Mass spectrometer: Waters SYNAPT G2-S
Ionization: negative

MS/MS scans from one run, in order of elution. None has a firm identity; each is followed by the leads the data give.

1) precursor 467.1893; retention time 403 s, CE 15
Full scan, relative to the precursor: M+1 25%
very strong, above 50% of base peak	113.0241 [C5H5O3-] 467.1925 [C23H31O10- precursor]
strong, 15-50%	247.1679 291.1609 [C17H23O4-] 292.1631
medium, 4-15%	85.0300 [C4H5O2-] 113.0972 [C7H13O-] 116.9271 122.0359 148.0513 205.1594 [C14H21O-] 225.1469 275.7008 287.7845 290.1494 290.1589 293.1621 [C13H25O7-] 303.1595 [C18H23O4-]
Best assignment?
Ion formula probably C23H31O10-. This scan alone may not settle the call.

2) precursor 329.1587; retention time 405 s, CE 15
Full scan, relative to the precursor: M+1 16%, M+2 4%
very strong, above 50% of base peak	329.1579 [C16H25O7- precursor]
strong, 15-50%	85.0293 [C4H5O2-] 211.1343 [C12H19O3-]
medium, 4-15%	71.0131 [C3H3O2-] 75.0094 [C2H3O3-] 83.0125 95.0119 111.0091 [C5H3O3-] 111.0804 [C7H11O-] 113.0236 [C5H5O3-] 129.0193 [C5H5O4-] 247.1160 258.0932 263.8421
weak, below 4%	55.0168 87.0088 [C3H3O3-] 129.0227 166.1312
Which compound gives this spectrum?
Ion formula probably C16H25O7-.
Chance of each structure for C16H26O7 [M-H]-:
  CC1(C)C2CCC1(C)C(OC1OC(C(=O)O)C(O)C(O)C1O)C2 (0.09)
  CC(C)=CCCC(C)C=COC1OC(C(=O)O)C(O)C(O)C1O (0.03)
  CC1=CCC(C(C)(C)OC2OC(C(=O)O)C(O)C(O)C2O)CC1 (in silico) (0.03)
  none of these (0.85)

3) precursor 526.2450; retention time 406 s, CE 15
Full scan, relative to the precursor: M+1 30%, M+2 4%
very strong, above 50% of base peak	446.2891 [C26H40NO5-] 526.2443 [C26H40NO8S- precursor]
strong, 15-50%	447.2918
medium, 4-15%	461.2206 481.2415
weak, below 4%	74.0243 [C2H4NO2-] 96.9581 113.0243 402.2989 [C25H40NO3-] 448.2966
Which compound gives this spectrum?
Ion formula probably C26H40NO8S-.

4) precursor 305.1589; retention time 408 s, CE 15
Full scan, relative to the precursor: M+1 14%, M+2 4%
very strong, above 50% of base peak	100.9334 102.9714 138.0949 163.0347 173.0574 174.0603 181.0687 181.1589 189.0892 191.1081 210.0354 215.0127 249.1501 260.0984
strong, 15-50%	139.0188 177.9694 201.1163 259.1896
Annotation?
Ion formula probably C14H25O7-. This scan alone may not settle the call. Much of the strong signal is not assigned to this ion.

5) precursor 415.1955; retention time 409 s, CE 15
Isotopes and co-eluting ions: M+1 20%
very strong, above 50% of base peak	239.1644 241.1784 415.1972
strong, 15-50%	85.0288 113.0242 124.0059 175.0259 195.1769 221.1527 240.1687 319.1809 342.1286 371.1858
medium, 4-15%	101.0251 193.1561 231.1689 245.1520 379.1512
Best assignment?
Ion formula probably C20H31O9-. This scan alone may not settle the call.

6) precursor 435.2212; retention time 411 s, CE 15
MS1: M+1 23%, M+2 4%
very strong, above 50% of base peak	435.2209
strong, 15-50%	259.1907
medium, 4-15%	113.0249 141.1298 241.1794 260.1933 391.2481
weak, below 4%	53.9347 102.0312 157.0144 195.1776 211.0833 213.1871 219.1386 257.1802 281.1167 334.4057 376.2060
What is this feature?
Mass differences fit C6H8O6 to 259.1907.

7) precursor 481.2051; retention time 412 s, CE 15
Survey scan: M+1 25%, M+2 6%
very strong, above 50% of base peak	305.1743 [C18H25O4-] 481.2055 [C24H33O10- precursor]
strong, 15-50%	113.0244 [C5H5O3-] 149.0601 [C9H9O2-] 261.1865 [C17H25O2-] 306.1782 413.2195
medium, 4-15%	85.0270 85.0302 [C4H5O2-] 95.0127 [C5H3O2-] 99.0073 117.0173 136.0516 175.0267 304.1663 304.1720 413.1744 419.2026
Identity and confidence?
Ion formula probably C24H33O10-. This scan alone may not settle the call.

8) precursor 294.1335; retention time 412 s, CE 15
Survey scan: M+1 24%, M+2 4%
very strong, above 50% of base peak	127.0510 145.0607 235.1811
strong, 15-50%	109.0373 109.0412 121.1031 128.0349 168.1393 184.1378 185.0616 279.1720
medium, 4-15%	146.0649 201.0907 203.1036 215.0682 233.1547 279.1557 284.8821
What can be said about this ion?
No annotation.

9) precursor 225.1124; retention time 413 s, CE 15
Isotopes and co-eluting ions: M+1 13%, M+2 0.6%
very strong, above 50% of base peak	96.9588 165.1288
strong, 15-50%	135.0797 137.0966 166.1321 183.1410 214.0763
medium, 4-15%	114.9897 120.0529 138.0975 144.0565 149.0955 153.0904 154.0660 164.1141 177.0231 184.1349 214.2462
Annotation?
Ion formula C12H17O4-; adduct and structure open. This scan alone may not settle the call. Much of the strong signal is not assigned to this ion.

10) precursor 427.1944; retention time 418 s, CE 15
very strong, above 50% of base peak	253.1431 [C14H21O4-]
strong, 15-50%	85.0287 [C4H5O2-] 113.0239 [C5H5O3-] 179.1444 [C12H19O-]
medium, 4-15%	191.1422 191.1477 251.1632 254.1479 255.1960 [C15H27O3-] 368.1583 390.0916
weak, below 4%	99.0074 109.0652 175.0253 193.0328 211.1673 255.1463 427.1983 [C21H31O9- precursor]
Identity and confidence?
Ion formula probably C21H31O9-. This scan alone may not settle the call. The spectrum may be mixed.

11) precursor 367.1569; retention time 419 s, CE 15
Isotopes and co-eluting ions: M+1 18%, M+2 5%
very strong, above 50% of base peak	367.1571 [C19H27O5S- precursor]
strong, 15-50%	96.9600 [HO4S-]
weak, below 4%	79.9570 98.9557
Annotation?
[M-H]- of C19H28O5S; best candidate, uncertain: dehydroepiandrosterone sulfate, CC12CCC3C(CC=C4CC(OS(=O)(=O)O)CCC43C)C1CCC2=O.
Chance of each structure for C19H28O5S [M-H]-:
  dehydroepiandrosterone sulfate, CC12CCC3C(CC=C4CC(OS(=O)(=O)O)CCC43C)C1CCC2=O (0.66)
  CC1CC2C(CC=C3CC(OS(=O)(=O)O)CCC32C)C2CCC(=O)C12 (0.06)
  none of these (0.28)

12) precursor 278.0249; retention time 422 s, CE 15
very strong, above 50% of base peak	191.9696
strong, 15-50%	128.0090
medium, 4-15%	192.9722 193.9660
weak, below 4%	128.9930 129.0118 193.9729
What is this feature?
Reads as inorganic or metal-containing ion.

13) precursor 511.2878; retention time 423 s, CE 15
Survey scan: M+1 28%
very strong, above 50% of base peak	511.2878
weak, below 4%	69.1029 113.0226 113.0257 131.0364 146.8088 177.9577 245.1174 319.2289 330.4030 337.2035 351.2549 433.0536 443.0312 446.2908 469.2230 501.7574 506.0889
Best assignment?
No confident match or formula.

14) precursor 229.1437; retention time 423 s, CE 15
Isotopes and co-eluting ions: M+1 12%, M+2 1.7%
very strong, above 50% of base peak	167.1441 [C11H19O-]
strong, 15-50%	211.1323 229.1444 [C12H21O4- precursor]
medium, 4-15%	96.9602 168.1460 182.0966 212.1352
weak, below 4%	71.0485 72.0526 90.0307 96.9569 97.0644 125.0970 134.0325 185.1512 213.1401
Best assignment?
C12H21O4-; most likely C12H22O4 as [M-H]-. No structure assigned. This scan alone may not settle the call.
Chance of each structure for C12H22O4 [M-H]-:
  Dodecanedioic acid, O=C(O)CCCCCCCCCCC(=O)O (0.39)
  none of these (0.61)

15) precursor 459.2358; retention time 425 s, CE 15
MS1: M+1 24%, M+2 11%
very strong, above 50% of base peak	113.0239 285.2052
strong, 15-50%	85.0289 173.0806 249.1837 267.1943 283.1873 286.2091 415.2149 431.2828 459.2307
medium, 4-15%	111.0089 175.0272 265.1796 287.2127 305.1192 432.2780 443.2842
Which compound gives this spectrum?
Unassigned.
